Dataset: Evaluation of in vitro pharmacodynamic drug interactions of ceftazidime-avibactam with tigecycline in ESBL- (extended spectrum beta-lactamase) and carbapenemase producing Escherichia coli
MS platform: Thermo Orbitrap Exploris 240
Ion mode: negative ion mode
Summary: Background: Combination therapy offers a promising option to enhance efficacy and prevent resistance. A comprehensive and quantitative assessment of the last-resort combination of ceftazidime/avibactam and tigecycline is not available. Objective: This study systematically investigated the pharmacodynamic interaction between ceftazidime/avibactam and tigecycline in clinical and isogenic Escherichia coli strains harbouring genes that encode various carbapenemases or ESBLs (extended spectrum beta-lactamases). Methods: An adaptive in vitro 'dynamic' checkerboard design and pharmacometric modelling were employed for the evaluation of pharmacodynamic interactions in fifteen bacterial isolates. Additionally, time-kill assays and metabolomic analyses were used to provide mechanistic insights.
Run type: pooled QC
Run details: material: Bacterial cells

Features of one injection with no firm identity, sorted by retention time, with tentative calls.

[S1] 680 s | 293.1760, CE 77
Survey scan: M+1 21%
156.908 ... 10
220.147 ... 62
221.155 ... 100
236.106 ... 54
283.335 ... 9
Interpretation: Ranked ion formulas (unconfirmed): C17H25O4- 0.89.

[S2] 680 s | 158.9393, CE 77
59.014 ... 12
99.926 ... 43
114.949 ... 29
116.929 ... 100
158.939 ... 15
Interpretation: Likely inorganic or metal-containing ion. Confidence 0.80. The spectrum may be mixed.

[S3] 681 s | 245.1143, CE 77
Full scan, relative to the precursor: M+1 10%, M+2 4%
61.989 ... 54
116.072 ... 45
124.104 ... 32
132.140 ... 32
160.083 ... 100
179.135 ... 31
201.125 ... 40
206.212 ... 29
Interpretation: Ion formula C10H17N2O5-; adduct and structure open. This scan alone may not settle the call. Some main peaks are unassigned, so the spectrum may be mixed.

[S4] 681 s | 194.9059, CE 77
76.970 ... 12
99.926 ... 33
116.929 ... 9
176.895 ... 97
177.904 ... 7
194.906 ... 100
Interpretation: Likely inorganic or metal-containing ion. Confidence 0.80.

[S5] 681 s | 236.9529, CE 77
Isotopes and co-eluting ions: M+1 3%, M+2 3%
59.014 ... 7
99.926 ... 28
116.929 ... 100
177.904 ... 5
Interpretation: Likely inorganic or metal-containing ion. This scan alone may not settle the call. Confidence 0.78.

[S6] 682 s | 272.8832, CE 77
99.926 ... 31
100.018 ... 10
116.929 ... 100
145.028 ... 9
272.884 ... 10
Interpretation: Likely inorganic or metal-containing ion. Confidence 0.65.

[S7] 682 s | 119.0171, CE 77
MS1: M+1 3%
59.967 ... 7
60.975 ... 12 [CHOS-]
76.970 ... 55 [CHO2S-]
78.059 ... 5
94.980 ... 5
101.007 ... 10 [C4H5OS-]
119.017 ... 100 [C4H7O2S- precursor]
Interpretation: Tentative composition C4H7O2S-. Likely class: Sulfonyls. Confidence 0.51.

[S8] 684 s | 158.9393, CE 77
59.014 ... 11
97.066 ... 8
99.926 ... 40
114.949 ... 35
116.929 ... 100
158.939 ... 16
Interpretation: Likely inorganic or metal-containing ion. Confidence 0.80.

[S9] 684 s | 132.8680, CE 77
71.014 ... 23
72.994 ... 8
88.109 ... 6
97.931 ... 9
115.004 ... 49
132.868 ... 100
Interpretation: No confident match or formula. The spectrum may be mixed.

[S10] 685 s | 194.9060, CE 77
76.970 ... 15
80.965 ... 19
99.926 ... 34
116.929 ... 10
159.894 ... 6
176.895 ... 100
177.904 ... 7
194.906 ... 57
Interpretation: Likely inorganic or metal-containing ion. Confidence 0.80.

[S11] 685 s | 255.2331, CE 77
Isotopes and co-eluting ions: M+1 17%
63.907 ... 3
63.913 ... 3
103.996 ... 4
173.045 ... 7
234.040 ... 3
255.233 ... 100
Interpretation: Tentative composition C16H31O2-.

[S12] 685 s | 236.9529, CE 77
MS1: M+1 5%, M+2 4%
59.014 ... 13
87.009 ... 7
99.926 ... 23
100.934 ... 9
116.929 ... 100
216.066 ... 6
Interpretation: Likely inorganic or metal-containing ion. This scan alone may not settle the call. Confidence 0.78.

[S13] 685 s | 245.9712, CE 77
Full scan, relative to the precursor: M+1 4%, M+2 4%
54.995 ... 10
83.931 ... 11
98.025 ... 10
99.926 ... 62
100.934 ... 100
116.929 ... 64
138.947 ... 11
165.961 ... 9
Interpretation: Likely inorganic or metal-containing ion. Confidence 0.80.

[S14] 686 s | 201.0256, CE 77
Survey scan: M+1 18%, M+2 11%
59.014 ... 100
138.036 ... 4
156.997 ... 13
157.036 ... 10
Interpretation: Precursor loses CO2 to 157.036.

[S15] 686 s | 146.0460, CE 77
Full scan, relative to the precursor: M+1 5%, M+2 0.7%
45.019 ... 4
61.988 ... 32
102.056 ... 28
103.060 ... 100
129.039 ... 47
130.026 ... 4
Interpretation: Ion formula C5H8NO4-; adduct and structure open. Some main peaks are unassigned, so the spectrum may be mixed.
